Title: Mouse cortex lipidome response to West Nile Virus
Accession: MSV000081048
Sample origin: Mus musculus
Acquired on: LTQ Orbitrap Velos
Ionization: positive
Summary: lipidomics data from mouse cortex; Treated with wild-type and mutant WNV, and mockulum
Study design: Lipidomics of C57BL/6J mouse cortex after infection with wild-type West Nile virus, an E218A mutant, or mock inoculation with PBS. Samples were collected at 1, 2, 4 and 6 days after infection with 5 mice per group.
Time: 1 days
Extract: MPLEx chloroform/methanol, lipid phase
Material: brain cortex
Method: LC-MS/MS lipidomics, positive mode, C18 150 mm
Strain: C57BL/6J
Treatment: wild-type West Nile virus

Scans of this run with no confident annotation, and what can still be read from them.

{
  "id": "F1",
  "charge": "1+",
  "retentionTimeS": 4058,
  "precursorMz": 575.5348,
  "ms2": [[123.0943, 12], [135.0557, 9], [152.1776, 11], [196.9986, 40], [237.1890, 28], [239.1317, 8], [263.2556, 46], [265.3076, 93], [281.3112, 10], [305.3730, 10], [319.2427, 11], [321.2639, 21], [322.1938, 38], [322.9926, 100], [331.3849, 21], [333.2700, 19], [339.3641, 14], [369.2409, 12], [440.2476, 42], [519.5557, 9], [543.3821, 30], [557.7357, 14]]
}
Ion formula probably C36H72NaO3+. This ion alone may not settle the call.

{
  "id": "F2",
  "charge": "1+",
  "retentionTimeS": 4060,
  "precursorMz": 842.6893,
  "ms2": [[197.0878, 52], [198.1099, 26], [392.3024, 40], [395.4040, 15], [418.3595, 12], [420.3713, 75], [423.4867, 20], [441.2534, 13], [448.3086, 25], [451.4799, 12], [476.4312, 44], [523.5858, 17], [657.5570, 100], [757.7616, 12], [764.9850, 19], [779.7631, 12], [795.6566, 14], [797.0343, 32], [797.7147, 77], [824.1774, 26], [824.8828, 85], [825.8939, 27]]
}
Ion formula probably C49H95NO7P+. What was isolated is the M+2 isotope of that ion.

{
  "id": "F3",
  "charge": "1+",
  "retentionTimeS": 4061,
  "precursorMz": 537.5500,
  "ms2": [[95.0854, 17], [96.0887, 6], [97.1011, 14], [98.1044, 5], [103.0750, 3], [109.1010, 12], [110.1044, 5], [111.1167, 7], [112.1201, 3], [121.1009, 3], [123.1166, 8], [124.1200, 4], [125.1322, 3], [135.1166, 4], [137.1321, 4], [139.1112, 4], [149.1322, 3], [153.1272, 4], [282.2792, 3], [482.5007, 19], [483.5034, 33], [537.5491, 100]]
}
Fragments with one fitting formula: 153.1272 C10H17O+, 149.1322 C11H17+, 137.1321 C10H17+, 135.1166 C10H15+, 125.1322 C9H17+, 123.1166 C9H15+, 121.1009 C9H13+, 111.1167 C8H15+, 109.1010 C8H13+, 103.0750 C5H11O2+, 97.1011 C7H13+, 95.0854 C7H11+. No confident formula. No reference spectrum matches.

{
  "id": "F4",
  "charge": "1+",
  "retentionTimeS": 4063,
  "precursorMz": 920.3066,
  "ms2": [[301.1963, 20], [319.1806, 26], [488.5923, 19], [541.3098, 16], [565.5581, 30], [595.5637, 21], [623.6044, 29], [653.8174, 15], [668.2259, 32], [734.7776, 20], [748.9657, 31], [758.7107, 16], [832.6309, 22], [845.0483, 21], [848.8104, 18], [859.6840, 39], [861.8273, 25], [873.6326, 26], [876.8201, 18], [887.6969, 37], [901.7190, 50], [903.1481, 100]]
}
Likely siloxane background ion. A better scan would help confirm this.

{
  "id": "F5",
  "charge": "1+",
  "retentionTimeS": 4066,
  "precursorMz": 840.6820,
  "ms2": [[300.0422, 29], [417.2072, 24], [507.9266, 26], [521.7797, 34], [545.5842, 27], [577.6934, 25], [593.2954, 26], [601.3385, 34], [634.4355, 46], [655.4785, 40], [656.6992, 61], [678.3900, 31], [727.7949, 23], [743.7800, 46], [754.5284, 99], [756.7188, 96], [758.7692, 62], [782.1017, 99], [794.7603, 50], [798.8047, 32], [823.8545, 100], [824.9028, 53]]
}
Ion formula probably C49H95NO7P+. A better scan would help confirm this. Some main peaks are unassigned, so the spectrum may be mixed.

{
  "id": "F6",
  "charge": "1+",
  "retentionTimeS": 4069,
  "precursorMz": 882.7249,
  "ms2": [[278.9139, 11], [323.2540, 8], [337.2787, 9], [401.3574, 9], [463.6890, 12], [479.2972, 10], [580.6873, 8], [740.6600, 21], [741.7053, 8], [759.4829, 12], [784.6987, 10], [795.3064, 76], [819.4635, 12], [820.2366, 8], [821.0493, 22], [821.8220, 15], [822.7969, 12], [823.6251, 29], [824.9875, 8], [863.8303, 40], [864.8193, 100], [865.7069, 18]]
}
Ion formula C59H96NO4+; adduct and structure open. A better scan would help confirm this.

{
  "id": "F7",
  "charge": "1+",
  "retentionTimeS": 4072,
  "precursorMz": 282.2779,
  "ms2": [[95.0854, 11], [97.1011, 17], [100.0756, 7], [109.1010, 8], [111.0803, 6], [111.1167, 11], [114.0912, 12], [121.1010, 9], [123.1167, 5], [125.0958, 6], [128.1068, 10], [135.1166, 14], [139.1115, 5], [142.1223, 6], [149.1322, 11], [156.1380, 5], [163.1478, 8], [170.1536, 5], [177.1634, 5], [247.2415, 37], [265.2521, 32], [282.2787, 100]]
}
Tentatively the lipid FA 18:1 amide (C18H35NO, [M+H]+).
Peak formulas, by exact mass: 282.2787 C18H36NO+ (precursor) | 265.2521 C18H33O+ | 247.2415 C18H31+ | 170.1536 C10H20NO+ | 156.1380 C9H18NO+ | 149.1322 C11H17+ | 142.1223 C8H16NO+ | 139.1115 C9H15O+ | 135.1166 C10H15+ | 128.1068 C7H14NO+ | 125.0958 C8H13O+ | 123.1167 C9H15+ | 121.1010 C9H13+ | 114.0912 C6H12NO+ | 111.1167 C8H15+ | 111.0803 C7H11O+ | 109.1010 C8H13+ | 100.0756 C5H10NO+ | 97.1011 C7H13+ | 95.0854 C7H11+

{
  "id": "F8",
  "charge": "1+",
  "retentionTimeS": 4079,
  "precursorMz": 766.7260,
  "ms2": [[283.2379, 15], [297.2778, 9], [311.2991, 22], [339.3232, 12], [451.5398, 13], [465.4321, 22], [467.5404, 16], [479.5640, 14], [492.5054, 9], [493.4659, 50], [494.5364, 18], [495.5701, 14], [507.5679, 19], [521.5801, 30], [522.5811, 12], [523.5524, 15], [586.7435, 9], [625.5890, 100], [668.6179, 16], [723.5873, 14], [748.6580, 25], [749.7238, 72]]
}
Ion formula probably C48H96NO5+.

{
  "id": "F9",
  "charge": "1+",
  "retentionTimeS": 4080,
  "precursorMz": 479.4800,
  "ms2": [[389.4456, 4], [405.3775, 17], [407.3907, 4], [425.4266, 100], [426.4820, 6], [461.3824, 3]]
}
Ion formula probably C32H63O2+. A better scan would help confirm this. Some main peaks are unassigned, so the spectrum may be mixed.

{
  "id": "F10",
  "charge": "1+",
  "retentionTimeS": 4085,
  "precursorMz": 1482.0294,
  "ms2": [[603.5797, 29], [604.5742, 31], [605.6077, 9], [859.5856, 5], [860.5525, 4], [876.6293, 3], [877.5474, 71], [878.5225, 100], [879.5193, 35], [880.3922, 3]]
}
Ion formula probably C81H150NaO17P2+. What was isolated is the M+2 isotope of that ion.

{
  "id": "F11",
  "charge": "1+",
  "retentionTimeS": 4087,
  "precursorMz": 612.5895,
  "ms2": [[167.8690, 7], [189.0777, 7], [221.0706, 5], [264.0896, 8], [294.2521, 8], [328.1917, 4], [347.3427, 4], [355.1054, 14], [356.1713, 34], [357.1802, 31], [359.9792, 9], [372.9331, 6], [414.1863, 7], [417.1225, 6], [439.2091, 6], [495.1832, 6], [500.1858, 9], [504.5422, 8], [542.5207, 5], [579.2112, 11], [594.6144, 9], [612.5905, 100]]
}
Ion formula probably C38H78NO4+. A better scan would help confirm this.

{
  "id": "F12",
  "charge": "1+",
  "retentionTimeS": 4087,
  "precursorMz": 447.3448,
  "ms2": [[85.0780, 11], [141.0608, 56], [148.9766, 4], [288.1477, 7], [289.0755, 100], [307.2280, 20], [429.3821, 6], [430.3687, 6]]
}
Ion formula probably C28H47O4+. A better scan would help confirm this. Some main peaks are unassigned, so the spectrum may be mixed.

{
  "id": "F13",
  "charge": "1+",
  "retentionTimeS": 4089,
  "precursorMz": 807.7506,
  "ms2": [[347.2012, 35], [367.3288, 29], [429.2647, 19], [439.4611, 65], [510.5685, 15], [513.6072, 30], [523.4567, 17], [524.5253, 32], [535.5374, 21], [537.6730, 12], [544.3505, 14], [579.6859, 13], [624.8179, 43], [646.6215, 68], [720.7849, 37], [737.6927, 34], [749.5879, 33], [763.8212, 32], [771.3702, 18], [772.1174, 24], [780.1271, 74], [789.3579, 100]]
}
Ion formula probably C50H99N2O5+. This ion alone may not settle the call.

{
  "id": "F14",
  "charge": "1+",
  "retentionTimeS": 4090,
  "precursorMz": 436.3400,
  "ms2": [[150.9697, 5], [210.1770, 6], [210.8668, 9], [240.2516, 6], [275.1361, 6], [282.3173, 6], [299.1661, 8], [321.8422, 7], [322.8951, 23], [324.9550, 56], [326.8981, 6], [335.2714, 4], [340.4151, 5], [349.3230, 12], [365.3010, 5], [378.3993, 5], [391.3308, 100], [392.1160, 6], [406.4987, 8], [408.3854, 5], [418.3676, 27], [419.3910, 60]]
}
Ion formula probably C26H46NO4+. Some main peaks are unassigned, so the spectrum may be mixed.

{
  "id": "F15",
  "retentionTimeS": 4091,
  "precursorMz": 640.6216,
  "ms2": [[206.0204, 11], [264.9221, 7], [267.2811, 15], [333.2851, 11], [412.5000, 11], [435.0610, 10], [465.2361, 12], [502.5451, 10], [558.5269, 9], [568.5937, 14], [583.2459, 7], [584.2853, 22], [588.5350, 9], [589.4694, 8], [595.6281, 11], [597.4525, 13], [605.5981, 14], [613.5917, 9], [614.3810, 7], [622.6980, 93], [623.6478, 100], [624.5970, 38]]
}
Ion formula probably C40H82NO4+. A better scan would help confirm this.

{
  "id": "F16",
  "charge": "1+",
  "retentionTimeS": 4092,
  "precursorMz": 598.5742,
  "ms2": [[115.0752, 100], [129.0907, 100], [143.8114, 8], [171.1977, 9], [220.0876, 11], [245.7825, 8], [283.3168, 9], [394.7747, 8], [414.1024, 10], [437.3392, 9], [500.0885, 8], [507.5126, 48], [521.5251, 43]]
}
Ion formula probably C37H76NO4+.
Peak formulas, by exact mass: 507.5126 C34H67O2+ | 129.0907 C7H13O2+ | 115.0752 C6H11O2+

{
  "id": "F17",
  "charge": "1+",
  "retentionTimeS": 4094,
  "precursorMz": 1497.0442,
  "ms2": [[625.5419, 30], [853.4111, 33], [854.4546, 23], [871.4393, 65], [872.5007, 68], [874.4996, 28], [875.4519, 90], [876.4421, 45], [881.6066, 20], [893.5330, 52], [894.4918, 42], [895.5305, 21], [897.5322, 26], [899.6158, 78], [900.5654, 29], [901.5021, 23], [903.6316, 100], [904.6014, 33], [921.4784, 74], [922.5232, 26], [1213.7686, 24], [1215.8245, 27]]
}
Ion formula probably C83H152NO17P2+. Some main peaks are unassigned, so the spectrum may be mixed.

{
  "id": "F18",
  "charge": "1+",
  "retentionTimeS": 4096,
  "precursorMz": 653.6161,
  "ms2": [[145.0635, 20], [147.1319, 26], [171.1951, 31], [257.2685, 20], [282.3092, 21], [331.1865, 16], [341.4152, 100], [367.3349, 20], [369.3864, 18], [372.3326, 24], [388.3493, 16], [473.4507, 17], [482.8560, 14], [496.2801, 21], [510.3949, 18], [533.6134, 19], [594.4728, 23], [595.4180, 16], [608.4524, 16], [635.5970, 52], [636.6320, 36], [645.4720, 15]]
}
Ion formula probably C40H81N2O4+. This ion alone may not settle the call.

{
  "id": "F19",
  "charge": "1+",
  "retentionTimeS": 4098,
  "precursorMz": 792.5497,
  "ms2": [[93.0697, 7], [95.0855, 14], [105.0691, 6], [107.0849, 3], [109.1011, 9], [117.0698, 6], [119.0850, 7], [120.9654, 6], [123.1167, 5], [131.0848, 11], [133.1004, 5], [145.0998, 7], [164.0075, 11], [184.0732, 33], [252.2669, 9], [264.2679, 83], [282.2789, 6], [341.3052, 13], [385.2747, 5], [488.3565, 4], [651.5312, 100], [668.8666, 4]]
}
Ion formula C45H79NO8P+; adduct and structure open. Class: Glycerophospholipids.
Peak formulas, by exact mass: 385.2747 C25H37O3+ | 341.3052 C21H41O3+ | 282.2789 C18H36NO+ | 264.2679 C18H34N+ | 252.2669 C17H34N+ | 184.0732 C5H15NO4P+ | 133.1004 C10H13+ | 131.0848 C10H11+ | 123.1167 C9H15+ | 119.0850 C9H11+ | 117.0698 C9H9+ | 109.1011 C8H13+ | 105.0691 C8H9+ | 95.0855 C7H11+ | 93.0697 C7H9+

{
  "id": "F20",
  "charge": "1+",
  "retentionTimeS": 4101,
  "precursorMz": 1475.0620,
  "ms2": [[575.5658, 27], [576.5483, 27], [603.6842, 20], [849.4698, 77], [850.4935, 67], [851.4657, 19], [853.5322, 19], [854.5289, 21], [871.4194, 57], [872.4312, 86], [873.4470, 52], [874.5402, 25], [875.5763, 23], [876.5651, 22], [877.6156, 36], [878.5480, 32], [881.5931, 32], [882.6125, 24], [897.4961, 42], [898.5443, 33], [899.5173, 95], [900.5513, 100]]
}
Ion formula probably C81H154NO17P2+. Some main peaks are unassigned, so the spectrum may be mixed.

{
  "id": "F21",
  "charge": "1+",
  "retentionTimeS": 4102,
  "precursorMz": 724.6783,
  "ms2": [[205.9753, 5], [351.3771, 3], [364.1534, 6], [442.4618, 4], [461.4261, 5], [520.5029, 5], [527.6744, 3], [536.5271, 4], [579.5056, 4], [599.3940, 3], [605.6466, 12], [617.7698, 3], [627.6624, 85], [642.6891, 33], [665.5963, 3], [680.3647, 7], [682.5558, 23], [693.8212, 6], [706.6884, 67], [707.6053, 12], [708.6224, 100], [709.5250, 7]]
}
Ion formula probably C45H90NO5+.

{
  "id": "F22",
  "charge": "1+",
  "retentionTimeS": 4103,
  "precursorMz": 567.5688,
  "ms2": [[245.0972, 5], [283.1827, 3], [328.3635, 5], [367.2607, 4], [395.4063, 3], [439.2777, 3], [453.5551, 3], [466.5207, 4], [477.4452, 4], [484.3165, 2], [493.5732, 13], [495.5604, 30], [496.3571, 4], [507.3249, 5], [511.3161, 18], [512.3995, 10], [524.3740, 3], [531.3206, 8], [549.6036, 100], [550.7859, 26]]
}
Ion formula probably C37H75O3+. A better scan would help confirm this.
